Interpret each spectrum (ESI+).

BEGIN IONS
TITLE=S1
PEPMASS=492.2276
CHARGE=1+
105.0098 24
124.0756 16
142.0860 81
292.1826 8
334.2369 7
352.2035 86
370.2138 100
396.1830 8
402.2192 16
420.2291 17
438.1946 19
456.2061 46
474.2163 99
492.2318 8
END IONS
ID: Mass differences fit H2O to 474.2163, 2 H2O to 456.2061, 3 H2O to 438.1946. By mass alone: 142.0860 C7H12NO2+, 124.0756 C7H10NO+. No confident formula. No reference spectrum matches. Eluted at 9.4 min.

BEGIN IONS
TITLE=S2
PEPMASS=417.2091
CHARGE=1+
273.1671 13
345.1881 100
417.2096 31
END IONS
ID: C18H34NaO9+; most likely C18H34O9 as [M+Na]+. No structure assigned. Eluted at 10.9 min.
Peaks: 273.1671: C12H26NaO5+ (loss of C6H8O4) | 345.1881: C15H30NaO7+ (loss of C3H4O2) | 417.2096: precursor
Chance of each structure for C18H34O9 [M+Na]+: 0.18 C=CCOCCOCCOCCOCCOCCOCCOCCC(=O)O | 0.82 other

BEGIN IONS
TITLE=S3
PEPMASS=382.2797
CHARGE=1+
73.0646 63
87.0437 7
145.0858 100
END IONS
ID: C18H40NO7+; most likely C18H36O7 as [M+NH4]+. No structure assigned. Eluted at 10.8 min.
Peaks: 73.0646: C4H9O+ | 87.0437: C4H7O2+ | 145.0858: C7H13O3+

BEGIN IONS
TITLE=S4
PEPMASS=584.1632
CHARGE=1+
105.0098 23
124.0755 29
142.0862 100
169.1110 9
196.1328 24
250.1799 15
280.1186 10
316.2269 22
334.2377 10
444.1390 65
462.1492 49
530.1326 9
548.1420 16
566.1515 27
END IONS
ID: Mass differences fit H2O to 566.1515, 2 H2O to 548.1420. By mass alone: 142.0862 C7H12NO2+, 124.0755 C7H10NO+. No confident formula. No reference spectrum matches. Eluted at 10.0 min.

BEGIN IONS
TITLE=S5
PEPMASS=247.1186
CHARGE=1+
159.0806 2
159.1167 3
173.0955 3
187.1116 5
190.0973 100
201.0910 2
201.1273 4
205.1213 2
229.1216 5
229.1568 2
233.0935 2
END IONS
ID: C12H15N4O2+; most likely C12H14N4O2 as [M+H]+. No structure assigned. Eluted at 10.8 min.
Peaks: 190.0973: C10H12N3O+ (loss of C2H3NO)

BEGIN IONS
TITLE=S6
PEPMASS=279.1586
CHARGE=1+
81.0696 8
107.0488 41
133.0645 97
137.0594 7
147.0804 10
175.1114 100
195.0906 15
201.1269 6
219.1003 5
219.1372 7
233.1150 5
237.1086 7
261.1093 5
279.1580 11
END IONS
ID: C16H23O4+; most likely C16H22O4 as [M+H]+. No structure assigned. Eluted at 9.5 min.
Peaks: 81.0696: C6H9+ (loss of C10H14O4) | 107.0488: C7H7O+ (loss of C9H16O3) | 133.0645: C9H9O+ (loss of C7H14O3) | 137.0594: C8H9O2+ (loss of C8H14O2) | 147.0804: C10H11O+ (loss of C6H12O3) | 175.1114: C12H15O+ (loss of C4H8O3) | 201.1269: C14H17O+ (loss of C2H6O3) | 219.1003: C13H15O3+ (loss of C3H8O) | 219.1372: C14H19O2+ (loss of C2H4O2) | 279.1580: precursor

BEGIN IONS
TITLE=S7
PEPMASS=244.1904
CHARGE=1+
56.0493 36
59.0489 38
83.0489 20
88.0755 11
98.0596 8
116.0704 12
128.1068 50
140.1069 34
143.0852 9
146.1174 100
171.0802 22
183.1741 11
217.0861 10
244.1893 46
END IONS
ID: Tentatively CC(C)(O)CON1C(C)(C)CC(=O)CC1(C)C (C13H25NO3, [M+H]+). Eluted at 9.8 min.
Peaks: 56.0493: C3H6N+ (loss of C10H20O3) | 59.0489: C3H7O+ (loss of C10H19NO2) | 83.0489: C5H7O+ (loss of C8H19NO2) | 88.0755: C4H10NO+ (loss of C9H16O2) | 98.0596: C5H8NO+ (loss of C8H18O2) | 116.0704: C5H10NO2+ (loss of C8H16O) | 128.1068: C7H14NO+ (loss of C6H12O2) | 140.1069: C8H14NO+ (loss of C5H12O2) | 146.1174: C7H16NO2+ (loss of C6H10O) | 183.1741: C12H23O+ (loss of CH3NO2) | 244.1893: precursor
Chance of each structure for C13H25NO3 [M+H]+: 0.62 CC(C)(O)CON1C(C)(C)CC(=O)CC1(C)C | 0.07 CC(C)(O)CON1CCC(=O)C(C)(C)C1(C)C | 0.31 other

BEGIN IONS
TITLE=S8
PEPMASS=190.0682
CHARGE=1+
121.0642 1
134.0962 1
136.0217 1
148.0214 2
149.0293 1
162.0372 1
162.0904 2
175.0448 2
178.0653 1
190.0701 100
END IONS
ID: Mass differences fit C2H4 to 162.0372, C3H6 to 148.0214. No confident formula. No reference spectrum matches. Eluted at 10.5 min.

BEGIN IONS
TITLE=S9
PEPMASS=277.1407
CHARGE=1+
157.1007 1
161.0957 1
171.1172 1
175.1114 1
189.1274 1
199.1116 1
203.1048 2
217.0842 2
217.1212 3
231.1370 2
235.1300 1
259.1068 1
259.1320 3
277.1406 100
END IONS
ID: Tentative composition C14H22NaO4+. This scan alone may not settle the call. Eluted at 9.6 min.
Peaks: 157.1007: C12H13+ (loss of C2H9NaO4) | 161.0957: C11H13O+ (loss of C3H9NaO3) | 171.1172: C13H15+ (loss of CH7NaO4) | 175.1114: C12H15O+ (loss of C2H7NaO3) | 189.1274: C13H17O+ (loss of CH5NaO3) | 199.1116: C14H15O+ (loss of H7NaO3) | 217.1212: C14H17O2+ (loss of H5NaO2) | 235.1300: C12H20NaO3+ (loss of C2H2O) | 277.1406: precursor

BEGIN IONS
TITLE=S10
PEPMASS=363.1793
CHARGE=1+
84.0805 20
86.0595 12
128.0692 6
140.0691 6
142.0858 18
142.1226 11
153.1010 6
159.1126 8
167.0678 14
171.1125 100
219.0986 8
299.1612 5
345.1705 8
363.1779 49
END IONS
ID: By mass alone: 171.1125 C8H15N2O2+, 159.1126 C7H15N2O2+, 142.1226 C8H16NO+, 142.0858 C7H12NO2+, 86.0595 C4H8NO+, 84.0805 C5H10N+. Often a marker: 84.0805 (lysine or pipecolate immonium); isomers are possible. No confident formula. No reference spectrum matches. Eluted at 10.8 min.

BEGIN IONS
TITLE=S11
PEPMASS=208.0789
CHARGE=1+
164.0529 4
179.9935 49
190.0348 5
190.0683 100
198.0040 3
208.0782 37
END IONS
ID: C11H14NOS+; most likely C11H13NOS as [M+H]+. No structure assigned. Class: Benzothiazoles. Eluted at 10.4 min.
Peaks: 190.0683: C11H12NS+ (loss of H2O) | 208.0782: precursor

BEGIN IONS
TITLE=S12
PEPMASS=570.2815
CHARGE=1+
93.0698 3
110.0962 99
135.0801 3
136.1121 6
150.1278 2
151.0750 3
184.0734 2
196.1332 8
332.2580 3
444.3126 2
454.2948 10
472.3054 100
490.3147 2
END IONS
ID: Mass differences fit H3PO4 to 472.3054. Candidate ion formulas, none certain: C28H45NO9P+ (score 0.75, explains 89%). If right, neutral C28H44NO9P, [M+H]+. If C28H45NO9P+: peaks explained: 472.3054 C28H42NO5+, 196.1332 C11H18NO2+, 136.1121 C9H14N+, 110.0962 C7H12N+. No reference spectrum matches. Eluted at 9.5 min.

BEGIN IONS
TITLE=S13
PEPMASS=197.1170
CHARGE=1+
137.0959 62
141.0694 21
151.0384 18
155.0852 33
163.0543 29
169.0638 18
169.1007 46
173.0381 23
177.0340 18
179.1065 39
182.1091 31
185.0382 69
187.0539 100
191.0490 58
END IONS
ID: The ion is C11H17O3+. This scan alone may not settle the call. Eluted at 9.6 min.

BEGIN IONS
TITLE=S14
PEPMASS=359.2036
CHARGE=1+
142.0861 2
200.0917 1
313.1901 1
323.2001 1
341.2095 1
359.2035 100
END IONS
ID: The ion is C16H32NaO7+. Another ion of the same compound would help confirm this. Eluted at 10.6 min.

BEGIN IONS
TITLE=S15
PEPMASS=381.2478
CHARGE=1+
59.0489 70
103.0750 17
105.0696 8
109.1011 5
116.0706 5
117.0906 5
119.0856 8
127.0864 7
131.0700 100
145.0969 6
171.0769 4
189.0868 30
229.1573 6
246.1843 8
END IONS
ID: Tentative composition C18H37O8+. Eluted at 10.2 min.
Peaks: 59.0489: C3H7O+ | 103.0750: C5H11O2+ | 105.0696: C8H9+ | 109.1011: C8H13+ | 117.0906: C6H13O2+ | 119.0856: C9H11+ | 131.0700: C6H11O3+
Chance of each structure for C18H36O8 [M+H]+: 0.15 CC(O)COC(C)COC(C)COC(C)COC(C)COC(C)C(=O)O (in silico) | 0.05 CC(O)COC(C)COC(C)COC(C)C(=O)OC(C)COC(C)CO | 0.80 other

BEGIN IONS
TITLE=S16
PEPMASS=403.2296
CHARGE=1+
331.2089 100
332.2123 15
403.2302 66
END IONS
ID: C18H36NaO8+; most likely C18H36O8 as [M+Na]+. No structure assigned. Eluted at 10.3 min.
Peaks: 331.2089: C15H32NaO6+ (loss of C3H4O2) | 403.2302: precursor
Chance of each structure for C18H36O8 [M+Na]+: 0.30 CC(O)COC(C)COC(C)COC(C)COC(C)COCCC(=O)O | 0.12 CCC(C)COCCOCCOCCOCCOCCOCCC(=O)O | 0.03 CC(O)COC(C)COC(C)COC(C)COC(C)COC(C)C(=O)O (in silico) | 0.55 other

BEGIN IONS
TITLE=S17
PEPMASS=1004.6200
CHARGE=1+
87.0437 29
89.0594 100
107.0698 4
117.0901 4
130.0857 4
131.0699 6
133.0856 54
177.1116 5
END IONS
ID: Likely OCCOCCOCCOCCOCCOCCOCCOCCOCCOCCOCCOCCOCCOCCOCCOCCOCCOCCOCCOCCOCCOCCO (C44H90O23, [M+NH4]+). Class: Organooxygen compounds. Eluted at 9.3 min.
Peaks: 87.0437: C4H7O2+ | 89.0594: C4H9O2+ from *CCOCCO | 107.0698: C4H11O3+ from *OCCOCCO | 117.0901: C6H13O2+ | 131.0699: C6H11O3+ | 133.0856: C6H13O3+ from *CCOCCOCCO | 177.1116: C8H17O4+ from *CCOCCOCCOCCO
Chance of each structure for C44H90O23 [M+NH4]+: 0.75 OCCOCCOCCOCCOCCOCCOCCOCCOCCOCCOCCOCCOCCOCCOCCOCCOCCOCCOCCOCCOCCOCCO | 0.25 other

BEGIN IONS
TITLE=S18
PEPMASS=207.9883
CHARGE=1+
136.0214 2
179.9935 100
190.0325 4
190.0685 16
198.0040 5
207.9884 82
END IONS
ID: Likely 2-(1,3-benzothiazol-2-ylsulfanyl)acetic acid, O=C(O)CSc1nc2ccccc2s1 (C9H7NO2S2, [M+H-H2O]+). Class: Benzothiazoles. Eluted at 10.6 min.
Peaks: 179.9935: C8H6NS2+ (loss of CO) | 207.9884: precursor
Chance of each structure for C9H7NO2S2 [M+H-H2O]+: 0.79 2-(1,3-benzothiazol-2-ylsulfanyl)acetic acid, O=C(O)CSc1nc2ccccc2s1 | 0.21 other

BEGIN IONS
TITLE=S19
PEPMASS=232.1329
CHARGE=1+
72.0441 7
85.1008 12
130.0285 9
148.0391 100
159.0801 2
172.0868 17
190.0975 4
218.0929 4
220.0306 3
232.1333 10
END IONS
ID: C14H18NO2+; most likely C14H17NO2 as [M+H]+. No structure assigned. Eluted at 10.5 min.
Peaks: 72.0441: C3H6NO+ (loss of C11H12O) | 85.1008: C6H13+ (loss of C8H5NO2) | 148.0391: C8H6NO2+ (loss of C6H12) | 232.1333: precursor

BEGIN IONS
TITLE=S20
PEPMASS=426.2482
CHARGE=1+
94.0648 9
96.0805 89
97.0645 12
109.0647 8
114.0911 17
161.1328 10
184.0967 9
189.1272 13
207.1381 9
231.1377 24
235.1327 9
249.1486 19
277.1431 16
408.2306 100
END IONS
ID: C22H36NO7+; most likely C22H35NO7 as [M+H]+. No structure assigned. Eluted at 9.5 min.
Peaks: 94.0648: C6H8N+ | 96.0805: C6H10N+ | 97.0645: C6H9O+ | 109.0647: C7H9O+ | 114.0911: C6H12NO+ | 161.1328: C12H17+ | 184.0967: C9H14NO3+ | 189.1272: C13H17O+ | 207.1381: C13H19O2+ | 231.1377: C15H19O2+ (loss of C7H17NO5) | 235.1327: C14H19O3+ (loss of C8H17NO4) | 249.1486: C15H21O3+ (loss of C7H15NO4) | 277.1431: C16H21O4+ (loss of C6H15NO3)

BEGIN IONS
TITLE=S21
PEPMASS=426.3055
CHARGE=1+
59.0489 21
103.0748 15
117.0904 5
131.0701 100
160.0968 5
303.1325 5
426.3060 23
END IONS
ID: Tentative composition C20H44NO8+. Eluted at 10.2 min.
Peaks: 59.0489: C3H7O+ | 103.0748: C5H11O2+ | 117.0904: C6H13O2+ | 131.0701: C6H11O3+ | 160.0968: C7H14NO3+ | 426.3060: precursor

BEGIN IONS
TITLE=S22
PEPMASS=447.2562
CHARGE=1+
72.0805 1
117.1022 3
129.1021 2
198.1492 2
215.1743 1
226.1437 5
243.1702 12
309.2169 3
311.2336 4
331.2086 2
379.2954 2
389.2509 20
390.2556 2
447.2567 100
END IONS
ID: By mass alone: 129.1021 C6H13N2O+, 117.1022 C5H13N2O+, 72.0805 C4H10N+. No confident formula. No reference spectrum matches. Eluted at 10.8 min.

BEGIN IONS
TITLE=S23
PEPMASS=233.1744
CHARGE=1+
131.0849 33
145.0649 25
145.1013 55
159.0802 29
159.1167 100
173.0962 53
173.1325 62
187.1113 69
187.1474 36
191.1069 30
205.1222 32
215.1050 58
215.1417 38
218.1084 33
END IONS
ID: No confident formula. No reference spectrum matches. Eluted at 9.4 min.

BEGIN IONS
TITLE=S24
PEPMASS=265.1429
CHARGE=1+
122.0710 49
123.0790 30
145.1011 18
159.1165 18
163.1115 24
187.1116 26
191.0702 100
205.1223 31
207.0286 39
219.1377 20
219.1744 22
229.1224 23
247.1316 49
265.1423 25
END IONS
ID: C15H21O4+; most likely C15H20O4 as [M+H]+. No structure assigned. Eluted at 10.3 min.
Peaks: 145.1011: C11H13+ (loss of C4H8O4) | 159.1165: C12H15+ (loss of C3H6O4) | 163.1115: C11H15O+ (loss of C4H6O3) | 187.1116: C13H15O+ (loss of C2H6O3) | 191.0702: C11H11O3+ (loss of C4H10O) | 205.1223: C13H17O2+ (loss of C2H4O2) | 219.1377: C14H19O2+ (loss of CH2O2) | 229.1224: C15H17O2+ (loss of 2 H2O) | 247.1316: C15H19O3+ (loss of H2O) | 265.1423: precursor

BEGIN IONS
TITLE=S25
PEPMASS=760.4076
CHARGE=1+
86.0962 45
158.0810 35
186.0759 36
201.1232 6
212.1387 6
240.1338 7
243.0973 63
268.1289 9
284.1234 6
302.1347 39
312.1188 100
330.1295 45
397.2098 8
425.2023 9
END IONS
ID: Tentative composition C33H58N7O13+. Eluted at 10.4 min.
Peaks: 86.0962: C5H12N+ | 158.0810: C7H12NO3+ | 186.0759: C8H12NO4+ | 201.1232: C9H17N2O3+ | 212.1387: C10H18N3O2+ | 240.1338: C11H18N3O3+ | 284.1234: C12H18N3O5+ | 425.2023: C19H29N4O7+

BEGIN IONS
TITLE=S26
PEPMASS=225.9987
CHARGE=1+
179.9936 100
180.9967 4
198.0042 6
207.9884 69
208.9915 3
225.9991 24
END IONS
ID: Likely 2-(1,3-benzothiazol-2-ylsulfanyl)acetic acid, O=C(O)CSc1nc2ccccc2s1 (C9H7NO2S2, [M+H]+). Class: Benzothiazoles. Eluted at 10.6 min.
Peaks: 179.9936: C8H6NS2+ (loss of CH2O2) | 198.0042: C8H8NOS2+ (loss of CO) | 207.9884: C9H6NOS2+ (loss of H2O) | 225.9991: precursor
Chance of each structure for C9H7NO2S2 [M+H]+: 0.79 2-(1,3-benzothiazol-2-ylsulfanyl)acetic acid, O=C(O)CSc1nc2ccccc2s1 | 0.21 other

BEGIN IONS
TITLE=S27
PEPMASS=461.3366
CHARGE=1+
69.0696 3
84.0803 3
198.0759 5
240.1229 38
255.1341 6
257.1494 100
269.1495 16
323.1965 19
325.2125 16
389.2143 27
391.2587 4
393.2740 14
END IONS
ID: Mass differences fit C5H8 to 393.2740. Candidate ion formulas, none certain: C27H45N2O4+ (score 0.68, explains 77%). If right, neutral C27H44N2O4, [M+H]+. If C27H45N2O4+: main product ions: 393.2740 C22H37N2O4+, 391.2587 C22H35N2O4+, 323.1965 C17H27N2O4+, 269.1495 C13H21N2O4+, 257.1494 C12H21N2O4+, 255.1341 C12H19N2O4+, 240.1229 C12H18NO4+, 198.0759 C9H12NO4+. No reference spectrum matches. Eluted at 10.7 min.

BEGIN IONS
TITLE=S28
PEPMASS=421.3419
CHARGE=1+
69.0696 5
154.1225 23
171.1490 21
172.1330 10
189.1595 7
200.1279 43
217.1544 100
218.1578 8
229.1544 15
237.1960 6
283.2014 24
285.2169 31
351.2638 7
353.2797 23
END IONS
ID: Tentative composition C25H45N2O3+. Eluted at 9.9 min.
Peaks: 69.0696: C5H9+ | 154.1225: C9H16NO+ | 171.1490: C9H19N2O+ | 172.1330: C9H18NO2+ | 189.1595: C9H21N2O2+ | 200.1279: C10H18NO3+ | 217.1544: C10H21N2O3+ | 229.1544: C11H21N2O3+ (loss of C14H24) | 237.1960: C14H25N2O+ (loss of C11H20O2) | 283.2014: C15H27N2O3+ (loss of C10H18) | 285.2169: C15H29N2O3+ (loss of C10H16) | 351.2638: C20H35N2O3+ (loss of C5H10) | 353.2797: C20H37N2O3+ (loss of C5H8)

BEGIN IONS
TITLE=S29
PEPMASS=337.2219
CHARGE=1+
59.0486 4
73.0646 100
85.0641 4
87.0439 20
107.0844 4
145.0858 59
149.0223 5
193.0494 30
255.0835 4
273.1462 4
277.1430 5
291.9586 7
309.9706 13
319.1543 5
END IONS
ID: Tentative composition C16H33O7+. Eluted at 10.8 min.
Peaks: 59.0486: C3H7O+ | 73.0646: C4H9O+ | 87.0439: C4H7O2+ | 107.0844: C8H11+ | 145.0858: C7H13O3+ (loss of C9H20O4)

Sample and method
Source given for the study: environmental samples
Mass spectrometer: Q Exactive
Preparation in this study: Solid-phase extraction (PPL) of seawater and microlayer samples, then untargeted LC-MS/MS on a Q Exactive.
Setting: seaspray mesocosm
Material: dissolved organic matter
Extract: solid-phase extraction (PPL)
Project: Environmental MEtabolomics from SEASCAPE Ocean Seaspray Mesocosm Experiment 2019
